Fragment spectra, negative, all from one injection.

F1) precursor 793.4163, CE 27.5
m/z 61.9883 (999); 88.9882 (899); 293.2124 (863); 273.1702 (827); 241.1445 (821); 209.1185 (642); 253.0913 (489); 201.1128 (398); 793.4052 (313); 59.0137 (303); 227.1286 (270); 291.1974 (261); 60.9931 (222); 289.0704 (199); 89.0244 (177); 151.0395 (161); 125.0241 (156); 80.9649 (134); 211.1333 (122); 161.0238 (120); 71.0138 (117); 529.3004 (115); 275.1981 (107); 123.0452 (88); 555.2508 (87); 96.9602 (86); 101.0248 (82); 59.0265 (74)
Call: By mass alone: 123.0452 C7H7O2-, 101.0248 C4H5O3-, 89.0244 C3H5O3-, 71.0138 C3H3O2-, 59.0137 C2H3O2-. Often a marker: 89.0244 (lactate); isomers are possible. No confident formula. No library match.

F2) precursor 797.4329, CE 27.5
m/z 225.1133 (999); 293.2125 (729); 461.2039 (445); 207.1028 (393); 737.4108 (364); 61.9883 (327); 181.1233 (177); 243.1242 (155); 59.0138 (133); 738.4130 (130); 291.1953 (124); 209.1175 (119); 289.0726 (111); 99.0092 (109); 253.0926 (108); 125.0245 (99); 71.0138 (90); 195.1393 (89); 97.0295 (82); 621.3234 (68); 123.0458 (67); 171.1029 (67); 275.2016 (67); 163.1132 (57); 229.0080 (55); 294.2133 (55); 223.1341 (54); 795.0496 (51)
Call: By mass alone: 171.1029 C9H15O3-, 163.1132 C11H15O-, 125.0245 C6H5O3-, 123.0458 C7H7O2-, 99.0092 C4H3O3-, 97.0295 C5H5O2-, 71.0138 C3H3O2-, 59.0138 C2H3O2-. No confident formula. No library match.

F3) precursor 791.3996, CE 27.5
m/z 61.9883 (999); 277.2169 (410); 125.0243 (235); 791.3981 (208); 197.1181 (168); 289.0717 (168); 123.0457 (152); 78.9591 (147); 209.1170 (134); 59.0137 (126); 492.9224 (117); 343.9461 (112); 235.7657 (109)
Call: By mass alone: 125.0243 C6H5O3-, 123.0457 C7H7O2-, 59.0137 C2H3O2-. No confident formula. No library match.

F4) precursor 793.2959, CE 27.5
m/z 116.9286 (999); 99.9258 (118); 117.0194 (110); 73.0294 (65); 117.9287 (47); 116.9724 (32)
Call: By mass alone: 117.0194 C4H5O4-, 73.0294 C3H5O2-. No confident formula. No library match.

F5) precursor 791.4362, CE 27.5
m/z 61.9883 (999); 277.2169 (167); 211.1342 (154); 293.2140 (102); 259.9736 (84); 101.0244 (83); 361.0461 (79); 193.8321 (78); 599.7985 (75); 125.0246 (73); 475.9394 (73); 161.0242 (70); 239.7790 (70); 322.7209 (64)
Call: By mass alone: 125.0246 C6H5O3-, 101.0244 C4H5O3-. No confident formula. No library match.

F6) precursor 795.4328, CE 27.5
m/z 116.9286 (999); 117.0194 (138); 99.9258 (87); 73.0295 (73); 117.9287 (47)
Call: By mass alone: 117.0194 C4H5O4-, 73.0295 C3H5O2-. No confident formula. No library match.

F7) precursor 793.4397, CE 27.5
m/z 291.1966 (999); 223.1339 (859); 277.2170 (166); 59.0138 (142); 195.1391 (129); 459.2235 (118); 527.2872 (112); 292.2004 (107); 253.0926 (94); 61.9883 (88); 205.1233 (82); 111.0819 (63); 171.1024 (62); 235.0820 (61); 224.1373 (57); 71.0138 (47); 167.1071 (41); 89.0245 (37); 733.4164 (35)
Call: By mass alone: 171.1024 C9H15O3-, 111.0819 C7H11O-, 59.0138 C2H3O2-. No confident formula. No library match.

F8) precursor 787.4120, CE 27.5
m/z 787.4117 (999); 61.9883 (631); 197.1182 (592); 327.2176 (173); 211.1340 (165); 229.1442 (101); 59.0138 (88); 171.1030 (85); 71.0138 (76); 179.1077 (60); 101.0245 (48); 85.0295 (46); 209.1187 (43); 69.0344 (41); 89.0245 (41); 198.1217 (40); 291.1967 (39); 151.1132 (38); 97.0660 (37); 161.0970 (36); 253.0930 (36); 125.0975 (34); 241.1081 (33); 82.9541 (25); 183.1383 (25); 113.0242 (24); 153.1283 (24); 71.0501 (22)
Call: By mass alone: 171.1030 C9H15O3-, 161.0970 C11H13O-, 151.1132 C10H15O-, 125.0975 C8H13O-, 101.0245 C4H5O3-, 97.0660 C6H9O-, 89.0245 C3H5O3-, 85.0295 C4H5O2-, 71.0138 C3H3O2-, 69.0344 C4H5O-, 59.0138 C2H3O2-. No confident formula. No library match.

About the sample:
Study organism: Tamarindus indica
Mass spectrometer: Q Exactive
Project: Reference metabolome of Tamarindus indica, several tissues, redundant spectra removed
